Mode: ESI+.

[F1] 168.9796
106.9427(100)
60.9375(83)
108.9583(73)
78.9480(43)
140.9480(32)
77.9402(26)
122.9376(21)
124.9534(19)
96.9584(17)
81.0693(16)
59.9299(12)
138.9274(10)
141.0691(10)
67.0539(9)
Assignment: Likely inorganic or metal-containing ion. Estimated probability 0.80. Retention time: 976 s.

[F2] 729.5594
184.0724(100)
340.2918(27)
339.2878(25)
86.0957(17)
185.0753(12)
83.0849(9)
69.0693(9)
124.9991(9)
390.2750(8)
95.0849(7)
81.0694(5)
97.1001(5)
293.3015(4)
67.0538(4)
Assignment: Best ion formula, uncertain: C41H79NO7P+. What was isolated is the M+1 isotope of that ion. Estimated probability 0.76. Retention time: 982 s.

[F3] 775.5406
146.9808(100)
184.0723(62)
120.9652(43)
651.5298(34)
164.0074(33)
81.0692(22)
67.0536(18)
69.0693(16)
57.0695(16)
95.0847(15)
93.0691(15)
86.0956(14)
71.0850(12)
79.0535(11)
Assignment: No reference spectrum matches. No confident formula. Small ions: 95.0847 C7H11+, 93.0691 C7H9+, 86.0956 C5H12N+, 81.0692 C6H9+, 79.0535 C6H7+, 71.0850 C5H11+, 69.0693 C5H9+, 67.0536 C5H7+, 57.0695 C4H9+. Retention time: 985 s.

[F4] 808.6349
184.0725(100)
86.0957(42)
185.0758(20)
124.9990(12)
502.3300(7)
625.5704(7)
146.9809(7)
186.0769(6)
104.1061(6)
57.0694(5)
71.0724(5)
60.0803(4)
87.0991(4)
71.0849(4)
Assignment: Best ion formula, uncertain: C45H89N2NaO6P+. What was isolated is the M+1 isotope of that ion. Estimated probability 0.87. Retention time: 1019 s.

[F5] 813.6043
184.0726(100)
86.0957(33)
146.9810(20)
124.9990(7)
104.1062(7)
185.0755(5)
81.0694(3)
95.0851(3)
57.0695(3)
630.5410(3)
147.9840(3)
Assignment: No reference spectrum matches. No confident formula. Small ions: 104.1062 C5H14NO+, 86.0957 C5H12N+. Retention time: 1037 s.

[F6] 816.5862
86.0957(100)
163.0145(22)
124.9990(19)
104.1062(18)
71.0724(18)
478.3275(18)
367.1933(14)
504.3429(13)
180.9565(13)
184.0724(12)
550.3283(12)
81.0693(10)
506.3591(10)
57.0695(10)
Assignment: Best ion formula, uncertain: C48H83NO7P+. Another ion of the same compound would help confirm this. Estimated probability 0.80. Retention time: 1043 s.
Peak assignments: 57.0695 C4H9+ | 81.0693 C6H9+ | 86.0957 C5H12N+ | 104.1062 C5H14NO+ | 124.9990 C2H6O4P+ | 163.0145 C5H8O4P+ | 184.0724 C5H15NO4P+ | 478.3275 C31H44NO3+ | 506.3591 C33H48NO3+

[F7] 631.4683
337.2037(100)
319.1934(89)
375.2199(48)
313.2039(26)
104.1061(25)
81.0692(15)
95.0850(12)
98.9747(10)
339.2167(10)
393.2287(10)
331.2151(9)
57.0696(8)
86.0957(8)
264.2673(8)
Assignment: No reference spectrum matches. No confident formula. Small ions: 104.1061 C5H14NO+, 95.0850 C7H11+, 86.0957 C5H12N+, 81.0692 C6H9+, 57.0696 C4H9+. Often a marker: 104.1061 (choline); isomers are possible. Retention time: 1053 s.

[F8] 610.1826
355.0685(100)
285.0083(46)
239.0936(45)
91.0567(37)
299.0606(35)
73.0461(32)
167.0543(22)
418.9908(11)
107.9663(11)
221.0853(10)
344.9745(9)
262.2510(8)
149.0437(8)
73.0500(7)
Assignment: Likely siloxane background ion. Estimated probability 0.95. Retention time: 1066 s.

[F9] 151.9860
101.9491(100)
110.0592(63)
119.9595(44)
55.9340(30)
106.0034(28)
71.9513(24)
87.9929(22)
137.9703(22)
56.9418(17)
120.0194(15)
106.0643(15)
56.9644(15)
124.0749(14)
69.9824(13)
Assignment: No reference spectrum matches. No confident formula. Precursor loses CH4O to 119.9595. Retention time: 1085 s.

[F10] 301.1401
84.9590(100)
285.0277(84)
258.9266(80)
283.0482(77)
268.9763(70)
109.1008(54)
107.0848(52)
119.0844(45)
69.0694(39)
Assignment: Best ion formula, uncertain: C16H22NaO4+. A better scan would help confirm this. Retention time: 1091 s.

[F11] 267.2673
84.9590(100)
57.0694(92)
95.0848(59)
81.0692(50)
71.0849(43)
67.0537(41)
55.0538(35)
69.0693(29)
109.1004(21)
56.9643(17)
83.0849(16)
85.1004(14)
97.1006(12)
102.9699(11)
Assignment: The ion is C18H35O+. Likely class: Fatty Acyls. Estimated probability 1.00. Retention time: 1114 s.
Peak assignments: 55.0538 C4H7+ | 57.0694 C4H9+ | 67.0537 C5H7+ | 69.0693 C5H9+ loss of C13H26O | 71.0849 C5H11+ loss of C13H24O | 81.0692 C6H9+ loss of C12H26O | 83.0849 C6H11+ loss of C12H24O | 85.1004 C6H13+ loss of C12H22O | 95.0848 C7H11+ loss of C11H24O | 97.1006 C7H13+ loss of C11H22O | 109.1004 C8H13+ loss of C10H22O

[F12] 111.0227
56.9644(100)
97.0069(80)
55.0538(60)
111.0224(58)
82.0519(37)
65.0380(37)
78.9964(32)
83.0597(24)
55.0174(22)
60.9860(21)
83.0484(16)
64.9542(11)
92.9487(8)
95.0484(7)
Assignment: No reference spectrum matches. No confident formula. Precursor loses CH4O to 78.9964. Retention time: 1218 s.

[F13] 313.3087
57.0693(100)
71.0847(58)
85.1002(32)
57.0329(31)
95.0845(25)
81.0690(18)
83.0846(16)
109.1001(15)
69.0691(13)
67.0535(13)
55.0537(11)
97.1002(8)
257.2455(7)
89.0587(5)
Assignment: C20H41O2+; most likely C20H40O2 as [M+H]+. No structure assigned. Likely class: Fatty Acyls. Estimated probability 0.96. Retention time: 1319 s.
Chance of each structure for C20H40O2 [M+H]+: ethyl stearate, CCCCCCCCCCCCCCCCCC(=O)OCC, p=30% | not listed, p=70%
Peak assignments: 55.0537 C4H7+ | 57.0329 C3H5O+ | 57.0693 C4H9+ | 67.0535 C5H7+ | 69.0691 C5H9+ | 71.0847 C5H11+ | 81.0690 C6H9+ | 83.0846 C6H11+ | 85.1002 C6H13+ | 95.0845 C7H11+ | 97.1002 C7H13+ | 109.1001 C8H13+ | 257.2455 C16H33O2+ loss of C4H8

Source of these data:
Species: Homo sapiens
Acquired on: Orbitrap Fusion Lumos
Material: plasma (NIST RM 8231 suite)
Extract: cold ethanol protein precipitation
Method: C18 HSS T3, positive mode
Group: suite 3 material B
Data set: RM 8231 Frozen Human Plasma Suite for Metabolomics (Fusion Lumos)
